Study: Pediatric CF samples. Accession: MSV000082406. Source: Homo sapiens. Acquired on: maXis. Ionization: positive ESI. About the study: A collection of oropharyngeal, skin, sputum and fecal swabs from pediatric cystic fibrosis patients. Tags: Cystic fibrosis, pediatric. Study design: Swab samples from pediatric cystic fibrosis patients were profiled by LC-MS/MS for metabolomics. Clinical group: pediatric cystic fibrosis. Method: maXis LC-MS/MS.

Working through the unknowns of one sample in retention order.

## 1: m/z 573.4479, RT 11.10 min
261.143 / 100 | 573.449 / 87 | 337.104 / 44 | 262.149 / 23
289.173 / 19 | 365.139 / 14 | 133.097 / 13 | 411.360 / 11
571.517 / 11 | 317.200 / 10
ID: Ion formula probably C36H61O5+. A better scan would help confirm this. Much of the strong signal is not assigned to this ion.

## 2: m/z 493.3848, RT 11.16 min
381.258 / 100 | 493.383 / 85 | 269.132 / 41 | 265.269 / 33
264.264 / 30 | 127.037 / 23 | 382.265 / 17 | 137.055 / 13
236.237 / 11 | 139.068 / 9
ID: Ion formula C28H54NaO5+; adduct and structure open. A better scan would help confirm this.

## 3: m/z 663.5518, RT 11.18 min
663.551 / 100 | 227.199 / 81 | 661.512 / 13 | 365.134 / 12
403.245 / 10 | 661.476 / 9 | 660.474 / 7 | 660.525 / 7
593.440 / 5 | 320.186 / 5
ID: Ion formula probably C41H75O6+. A better scan would help confirm this.

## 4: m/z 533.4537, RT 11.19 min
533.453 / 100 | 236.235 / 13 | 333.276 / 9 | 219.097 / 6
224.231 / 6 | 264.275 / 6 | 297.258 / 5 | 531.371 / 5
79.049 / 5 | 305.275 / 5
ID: Ion formula C32H62NaO4+; adduct and structure open. This ion alone may not settle the call.

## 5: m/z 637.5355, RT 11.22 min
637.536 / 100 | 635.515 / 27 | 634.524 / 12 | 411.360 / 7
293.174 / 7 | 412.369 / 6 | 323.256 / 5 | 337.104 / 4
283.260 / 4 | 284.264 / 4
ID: Ion formula probably C39H73O6+. A better scan would help confirm this.

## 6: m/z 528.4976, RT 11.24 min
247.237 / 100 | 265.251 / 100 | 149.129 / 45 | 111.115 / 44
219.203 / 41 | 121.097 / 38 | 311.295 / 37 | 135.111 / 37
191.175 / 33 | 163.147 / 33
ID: Ion C32H66NO4+, likely [M+NH4]+ of C32H62O4; structure open. Much of the strong signal is not assigned to this ion.

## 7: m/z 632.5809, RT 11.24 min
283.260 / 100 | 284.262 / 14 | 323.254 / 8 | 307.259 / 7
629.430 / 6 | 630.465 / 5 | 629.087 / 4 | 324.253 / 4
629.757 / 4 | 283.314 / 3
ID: Ion formula C37H78NO6+; adduct and structure open. A better scan would help confirm this.

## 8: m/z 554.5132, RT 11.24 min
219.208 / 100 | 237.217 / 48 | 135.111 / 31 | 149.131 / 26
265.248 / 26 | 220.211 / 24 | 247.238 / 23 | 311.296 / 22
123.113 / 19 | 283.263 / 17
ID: Ion C34H68NO4+, likely [M+NH4]+ of C34H64O4; structure open. Much of the strong signal is not assigned to this ion.

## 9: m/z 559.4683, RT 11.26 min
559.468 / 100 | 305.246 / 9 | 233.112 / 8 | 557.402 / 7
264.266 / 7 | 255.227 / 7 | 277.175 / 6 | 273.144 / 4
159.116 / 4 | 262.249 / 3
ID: Ion formula C34H64NaO4+; adduct and structure open. This ion alone may not settle the call.

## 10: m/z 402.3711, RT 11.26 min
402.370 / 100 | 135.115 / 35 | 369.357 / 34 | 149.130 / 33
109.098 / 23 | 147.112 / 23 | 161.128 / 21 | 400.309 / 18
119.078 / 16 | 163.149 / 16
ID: Ion formula C27H48NO+; adduct and structure open. Much of the strong signal is not assigned to this ion.

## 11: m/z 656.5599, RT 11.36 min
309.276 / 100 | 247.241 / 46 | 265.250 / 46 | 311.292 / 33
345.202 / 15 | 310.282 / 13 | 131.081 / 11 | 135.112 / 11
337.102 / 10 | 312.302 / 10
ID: Low-mass fragments fit 135.112 C5H15N2O2+, 131.081 C5H11N2O2+. No confident formula. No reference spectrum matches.

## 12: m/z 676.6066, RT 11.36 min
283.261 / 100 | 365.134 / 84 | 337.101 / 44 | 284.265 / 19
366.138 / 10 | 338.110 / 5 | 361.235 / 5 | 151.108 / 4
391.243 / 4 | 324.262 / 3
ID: Likely CCCCCCCCCCCCCCCC(=O)OCCOCCOCCOCCOCCOCCCCCCCCCCCCC or a close isomer (C39H78O7, [M+NH4]+).

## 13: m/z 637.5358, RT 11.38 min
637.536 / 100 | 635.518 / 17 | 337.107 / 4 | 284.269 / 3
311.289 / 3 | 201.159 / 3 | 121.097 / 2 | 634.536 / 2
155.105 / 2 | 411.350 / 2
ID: Ion formula probably C39H73O6+. A better scan would help confirm this.

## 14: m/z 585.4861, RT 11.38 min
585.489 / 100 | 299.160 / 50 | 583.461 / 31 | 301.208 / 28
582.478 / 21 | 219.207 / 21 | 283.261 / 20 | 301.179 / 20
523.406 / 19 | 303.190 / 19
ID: No confident formula. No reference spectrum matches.

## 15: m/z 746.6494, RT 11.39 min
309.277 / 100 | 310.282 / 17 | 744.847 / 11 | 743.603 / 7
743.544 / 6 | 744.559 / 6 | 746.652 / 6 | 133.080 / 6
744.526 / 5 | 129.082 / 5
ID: Candidate ion formulas, none certain: C43H88NO8+, score 0.16. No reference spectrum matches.
